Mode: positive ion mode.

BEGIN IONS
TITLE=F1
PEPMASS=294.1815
84.0810 100 C5H10N+
86.0976 18 C5H12N+
110.0715 18 C5H8N3+
120.0816 52 C8H10N+
123.0812 14 C8H11O+
130.0512 15 C5H8NO3+
130.0852 14
136.0763 40 C8H10NO+
165.0560 20 C9H9O3+
166.0715 26
END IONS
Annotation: C15H24N3O3+; most likely C15H23N3O3 as [M+H]+. No structure assigned. Class: Carboxylic acids and derivatives. RT = 0.6 min.
Structure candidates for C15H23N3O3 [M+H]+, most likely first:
- Lysylphenylalanine, NCCCCC(N)C(=O)NC(Cc1ccccc1)C(=O)O 0.24
- phenylalanyllysine, NCCCCC(NC(=O)C(N)Cc1ccccc1)C(=O)O 0.19
- something else 0.57

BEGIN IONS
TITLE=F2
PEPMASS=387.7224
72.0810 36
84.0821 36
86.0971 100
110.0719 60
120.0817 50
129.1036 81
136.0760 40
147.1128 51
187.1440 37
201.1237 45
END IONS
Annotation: By mass alone: 147.1128 C6H15N2O2+, 129.1036 C6H13N2O+, 120.0817 C8H10N+, 86.0971 C5H12N+, 84.0821 C5H10N+, 72.0810 C4H10N+. RT = 2.9 min

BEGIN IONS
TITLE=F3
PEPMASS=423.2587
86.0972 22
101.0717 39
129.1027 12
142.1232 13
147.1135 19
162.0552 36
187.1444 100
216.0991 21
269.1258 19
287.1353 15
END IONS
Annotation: By mass alone: 101.0717 C4H9N2O+, 86.0972 C5H12N+. RT = 2.9 min

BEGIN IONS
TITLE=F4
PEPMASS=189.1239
84.0785 8
86.0971 100 C5H12N+
115.0552 5
118.0655 19 C8H8N+
118.9687 5
132.1033 22 C6H14NO2+
143.0676 4
143.1171 6
144.0850 7
146.0595 9
END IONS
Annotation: [M+H]+ of C8H16N2O3; a weak lead is Gly-Leu, CC(C)CC(NC(=O)CN)C(=O)O or something close to it. Class: Carboxylic acids and derivatives. RT = 0.8 min.
Structure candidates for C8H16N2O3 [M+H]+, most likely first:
- Gly-Leu, CC(C)CC(NC(=O)CN)C(=O)O 0.37
- something else 0.63

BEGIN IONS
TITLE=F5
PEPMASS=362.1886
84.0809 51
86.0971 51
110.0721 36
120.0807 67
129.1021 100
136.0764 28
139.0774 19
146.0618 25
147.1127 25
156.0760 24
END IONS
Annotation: By mass alone: 147.1127 C6H15N2O2+, 86.0971 C5H12N+, 84.0809 C5H10N+. RT = 2.9 min

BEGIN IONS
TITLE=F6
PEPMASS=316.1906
84.0819 77 C5H10N+
86.0971 100 C5H12N+
110.0711 46 C5H8N3+
129.1028 73 C6H13N2O+
130.0871 49 C6H12NO2+
141.1024 34 C7H13N2O+
147.1133 40 C6H15N2O2+
200.1394 28 C9H18N3O2+
204.1362 32 C8H18N3O3+
291.1669 38
END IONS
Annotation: C14H26N3O5+; most likely C14H25N3O5 as [M+H]+. No structure assigned. A better scan would help confirm this. RT = 2.5 min.
Structure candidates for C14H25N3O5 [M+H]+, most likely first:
- Ser-Ile-Pro, CCC(C)C(NC(=O)C(N)CO)C(=O)N1CCCC1C(=O)O 0.10
- Ser-Leu-Pro, CC(C)CC(NC(=O)C(N)CO)C(=O)N1CCCC1C(=O)O 0.08
- Thr-Val-Pro, CC(C)C(NC(=O)C(N)C(C)O)C(=O)N1CCCC1C(=O)O 0.08
- Leu-Ser-Pro, CC(C)CC(N)C(=O)NC(CO)C(=O)N1CCCC1C(=O)O 0.05
- Ile-Ser-Pro, CCC(C)C(N)C(=O)NC(CO)C(=O)N1CCCC1C(=O)O 0.04
- something else 0.65

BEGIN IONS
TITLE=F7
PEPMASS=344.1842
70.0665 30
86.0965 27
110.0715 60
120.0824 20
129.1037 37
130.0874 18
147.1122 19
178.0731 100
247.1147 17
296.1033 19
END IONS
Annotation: By mass alone: 130.0874 C6H12NO2+, 129.1037 C6H13N2O+, 120.0824 C8H10N+, 86.0965 C5H12N+, 70.0665 C4H8N+. RT = 2.5 min

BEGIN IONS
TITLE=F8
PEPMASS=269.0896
110.0361 6 C4H4N3O+
110.0720 4
135.0311 16 C5H3N4O+
136.0743 10
137.0460 100 C5H5N4O+
138.0481 5
152.0575 87
153.0443 6
153.0571 8
165.0569 4
END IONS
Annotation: [M+H]+ of C10H12N4O5, probably Inosine, O=c1nc[nH]c2c1ncn2C1OC(CO)C(O)C1O. Class: Purine nucleosides. RT = 0.5 min.
Structure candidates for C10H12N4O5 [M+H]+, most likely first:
- Inosine, O=c1nc[nH]c2c1ncn2C1OC(CO)C(O)C1O 0.79
- Allopurinol riboside, OCC1OC(n2ncc3c(O)ncnc32)C(O)C1O 0.04
- something else 0.17

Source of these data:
Organism: Mus musculus
MS platform: maXis
Study design: Fecal metabolomics of mice to study how APE1 protects the digestive tract from DNA damage initiated by bacterial infection. Mouse groups (wild type, heterozygous, and other genotypes) were sampled at several weeks.
Preparation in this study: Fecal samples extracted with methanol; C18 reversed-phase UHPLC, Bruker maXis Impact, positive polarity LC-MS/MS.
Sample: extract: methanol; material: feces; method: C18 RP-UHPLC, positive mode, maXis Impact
Study: SEED Mouse Fecal
